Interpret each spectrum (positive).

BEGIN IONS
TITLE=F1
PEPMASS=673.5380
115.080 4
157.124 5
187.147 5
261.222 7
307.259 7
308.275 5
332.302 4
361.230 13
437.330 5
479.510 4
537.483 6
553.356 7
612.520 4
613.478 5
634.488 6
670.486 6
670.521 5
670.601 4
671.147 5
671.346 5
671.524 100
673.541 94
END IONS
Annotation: Ion formula probably C42H73O6+. tR 14.4 min.

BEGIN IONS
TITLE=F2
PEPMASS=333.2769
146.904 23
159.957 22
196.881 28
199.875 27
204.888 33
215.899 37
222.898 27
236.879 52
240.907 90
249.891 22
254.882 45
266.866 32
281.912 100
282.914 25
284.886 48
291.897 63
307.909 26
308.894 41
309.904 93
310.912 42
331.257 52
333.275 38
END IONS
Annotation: Ion formula probably C20H38NaO2+. Another ion of the same compound would help confirm this. Some main peaks are unassigned, so the spectrum may be mixed. tR 15.0 min.

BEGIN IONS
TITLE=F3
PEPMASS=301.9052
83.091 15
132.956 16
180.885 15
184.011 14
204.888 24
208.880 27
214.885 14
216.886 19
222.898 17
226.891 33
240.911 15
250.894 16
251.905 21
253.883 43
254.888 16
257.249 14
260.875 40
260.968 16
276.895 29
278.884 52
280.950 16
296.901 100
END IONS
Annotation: Likely inorganic or metal-containing ion. tR 15.0 min.

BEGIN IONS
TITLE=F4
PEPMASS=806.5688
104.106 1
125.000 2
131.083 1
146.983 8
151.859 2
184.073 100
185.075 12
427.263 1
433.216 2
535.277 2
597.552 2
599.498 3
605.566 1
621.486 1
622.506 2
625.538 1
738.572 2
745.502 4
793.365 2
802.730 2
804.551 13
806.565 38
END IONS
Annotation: C46H81NO8P+; most likely C46H80NO8P as [M+H]+. No structure assigned. Likely class: Glycerophospholipids. tR 14.5 min.
Assigned peaks: 184.073: C5H15NO4P+; 806.565: precursor

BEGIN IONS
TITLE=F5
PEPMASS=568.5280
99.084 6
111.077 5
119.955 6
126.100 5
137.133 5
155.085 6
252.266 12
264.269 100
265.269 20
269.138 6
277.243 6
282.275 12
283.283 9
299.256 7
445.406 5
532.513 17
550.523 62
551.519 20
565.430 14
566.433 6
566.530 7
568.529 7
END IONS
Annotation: Ion formula C35H70NO4+; adduct and structure open. This scan alone may not settle the call. tR 13.2 min.

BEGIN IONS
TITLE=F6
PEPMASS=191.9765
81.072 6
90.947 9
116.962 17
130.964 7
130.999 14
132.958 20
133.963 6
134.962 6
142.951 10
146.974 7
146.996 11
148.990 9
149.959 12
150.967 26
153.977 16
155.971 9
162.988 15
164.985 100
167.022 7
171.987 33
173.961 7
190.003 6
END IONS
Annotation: Likely inorganic or metal-containing ion. tR 15.0 min.

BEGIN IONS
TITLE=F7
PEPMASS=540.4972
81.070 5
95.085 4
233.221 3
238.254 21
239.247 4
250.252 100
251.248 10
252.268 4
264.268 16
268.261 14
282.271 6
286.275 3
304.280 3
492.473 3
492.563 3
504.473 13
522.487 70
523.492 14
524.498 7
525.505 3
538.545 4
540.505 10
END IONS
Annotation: Ion formula C33H66NO4+; adduct and structure open. This scan alone may not settle the call. tR 13.0 min.
Assigned peaks: 81.070: C6H9+; 95.085: C7H11+; 250.252: C17H32N+; 252.268: C17H34N+; 264.268: C18H34N+; 522.487: C33H64NO3+ loss of H2O

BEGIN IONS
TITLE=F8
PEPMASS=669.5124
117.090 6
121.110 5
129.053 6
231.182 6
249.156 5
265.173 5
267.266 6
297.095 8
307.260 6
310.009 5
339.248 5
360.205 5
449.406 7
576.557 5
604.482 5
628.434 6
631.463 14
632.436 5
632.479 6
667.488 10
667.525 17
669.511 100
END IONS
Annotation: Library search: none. Formula: undetermined. tR 13.7 min.

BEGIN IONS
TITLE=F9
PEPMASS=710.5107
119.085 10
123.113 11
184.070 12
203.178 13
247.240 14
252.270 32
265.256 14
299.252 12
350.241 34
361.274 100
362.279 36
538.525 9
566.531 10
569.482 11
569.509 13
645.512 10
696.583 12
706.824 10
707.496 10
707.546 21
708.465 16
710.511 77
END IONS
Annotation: Ion formula probably C40H73NO7P+. tR 13.0 min.

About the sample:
Organism or sample type: Mus musculus
MS platform: maXis
Study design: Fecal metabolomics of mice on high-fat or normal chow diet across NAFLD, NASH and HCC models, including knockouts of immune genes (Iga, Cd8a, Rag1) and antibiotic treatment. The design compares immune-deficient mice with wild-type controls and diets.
This injection: material: feces; strain: C57Bl/6; method: reverse phase C18, ESI positive, maXis Impact HD; antibiotics: none; health: obese only; genotype: wild type; extract: ethanol-water (9:1); time: 6 months; treatment: high-fat diet
Project: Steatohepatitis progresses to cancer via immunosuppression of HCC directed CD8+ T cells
